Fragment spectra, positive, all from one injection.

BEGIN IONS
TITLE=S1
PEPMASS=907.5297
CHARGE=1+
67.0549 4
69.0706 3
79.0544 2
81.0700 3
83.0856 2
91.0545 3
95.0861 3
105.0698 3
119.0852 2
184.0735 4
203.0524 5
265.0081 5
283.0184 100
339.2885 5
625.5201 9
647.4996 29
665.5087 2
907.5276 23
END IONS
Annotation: Ion formula C47H81NaO13P+; adduct and structure open. Observed at 12.5 min. Energy setting: 30.

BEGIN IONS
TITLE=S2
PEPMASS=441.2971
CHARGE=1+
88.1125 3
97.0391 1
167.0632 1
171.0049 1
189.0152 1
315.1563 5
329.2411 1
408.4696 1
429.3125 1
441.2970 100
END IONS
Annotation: Ion formula C26H42NaO4+; adduct and structure open. This ion alone may not settle the call. Observed at 12.4 min. Energy setting: 30.

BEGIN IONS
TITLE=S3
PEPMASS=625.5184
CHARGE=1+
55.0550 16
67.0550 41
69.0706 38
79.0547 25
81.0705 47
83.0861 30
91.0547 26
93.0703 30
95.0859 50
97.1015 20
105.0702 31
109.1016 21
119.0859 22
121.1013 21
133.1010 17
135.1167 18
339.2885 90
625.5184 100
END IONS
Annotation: Ion formula C41H69O4+; adduct and structure open. Observed at 12.5 min. Energy setting: 30.
Peak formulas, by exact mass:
55.0550 C4H7+
67.0550 C5H7+
69.0706 C5H9+
79.0547 C6H7+
81.0705 C6H9+
83.0861 C6H11+
91.0547 C7H7+
93.0703 C7H9+
95.0859 C7H11+
97.1015 C7H13+
105.0702 C8H9+
109.1016 C8H13+
119.0859 C9H11+
121.1013 C9H13+
133.1010 C10H13+
135.1167 C10H15+
625.5184 C41H69O4+ precursor

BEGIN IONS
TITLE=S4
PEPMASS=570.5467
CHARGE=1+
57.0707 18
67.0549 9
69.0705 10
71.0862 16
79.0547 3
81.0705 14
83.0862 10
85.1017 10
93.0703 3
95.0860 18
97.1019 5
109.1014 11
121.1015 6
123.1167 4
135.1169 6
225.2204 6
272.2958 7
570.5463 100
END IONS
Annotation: Low-mass fragments fit 135.1169 C10H15+, 123.1167 C9H15+, 121.1015 C9H13+, 109.1014 C8H13+, 97.1019 C7H13+, 95.0860 C7H11+, 93.0703 C7H9+, 85.1017 C6H13+, 83.0862 C6H11+, 81.0705 C6H9+, 79.0547 C6H7+. No formula scored well. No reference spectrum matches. Observed at 12.6 min. Energy setting: 30.

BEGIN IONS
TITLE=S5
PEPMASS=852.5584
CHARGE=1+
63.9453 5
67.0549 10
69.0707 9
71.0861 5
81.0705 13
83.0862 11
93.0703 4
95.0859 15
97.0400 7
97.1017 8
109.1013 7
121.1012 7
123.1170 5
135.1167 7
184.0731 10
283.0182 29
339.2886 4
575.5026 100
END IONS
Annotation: Ion formula C43H83NO13P+; adduct and structure open. Observed at 12.5 min. Energy setting: 30.

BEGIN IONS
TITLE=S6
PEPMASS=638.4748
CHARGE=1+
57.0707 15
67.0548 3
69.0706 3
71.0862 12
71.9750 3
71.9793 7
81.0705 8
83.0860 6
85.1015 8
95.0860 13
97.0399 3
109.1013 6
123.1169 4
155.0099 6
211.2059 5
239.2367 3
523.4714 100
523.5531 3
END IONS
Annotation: Best ion formula, uncertain: C33H69NO8P+. Observed at 12.5 min. Energy setting: 30.

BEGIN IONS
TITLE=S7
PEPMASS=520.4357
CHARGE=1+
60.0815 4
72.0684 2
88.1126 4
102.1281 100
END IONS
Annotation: Low-mass fragments fit 102.1281 C6H16N+. Candidate ion formulas, none certain: C32H58NO4+ (score 0.89, explains 74%). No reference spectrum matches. Observed at 12.5 min. Energy setting: 30.

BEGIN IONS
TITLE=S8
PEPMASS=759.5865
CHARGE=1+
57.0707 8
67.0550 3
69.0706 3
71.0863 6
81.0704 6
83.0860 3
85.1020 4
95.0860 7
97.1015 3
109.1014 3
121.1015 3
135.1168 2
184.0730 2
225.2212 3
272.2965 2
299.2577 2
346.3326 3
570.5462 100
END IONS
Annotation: Low-mass fragments fit 95.0860 C7H11+, 81.0704 C6H9+. Candidate ion formulas, none certain: C45H79N2O7+ (score 0.21, explains 69%). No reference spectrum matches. Observed at 12.5 min. Energy setting: 30.

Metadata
Organism or sample type: Mus musculus
Mass spectrometer: Thermo Q Exactive Plus Orbitrap
Study design: Mouse N2A cells lacking Piezo1 were transfected with an empty tdTomato vector (mock), TMEM120A or TMEM120B. Lipid profiles were compared to test whether TMEM120A changes cellular lipid content, which could explain its inhibition of PIEZO2 channels.
Material: Neuro2A cells
Time: 48 hours after transfection
Strain: N2A Piezo1 knockout cell line
Method: positive ionization, reversed phase lipidomics
Sample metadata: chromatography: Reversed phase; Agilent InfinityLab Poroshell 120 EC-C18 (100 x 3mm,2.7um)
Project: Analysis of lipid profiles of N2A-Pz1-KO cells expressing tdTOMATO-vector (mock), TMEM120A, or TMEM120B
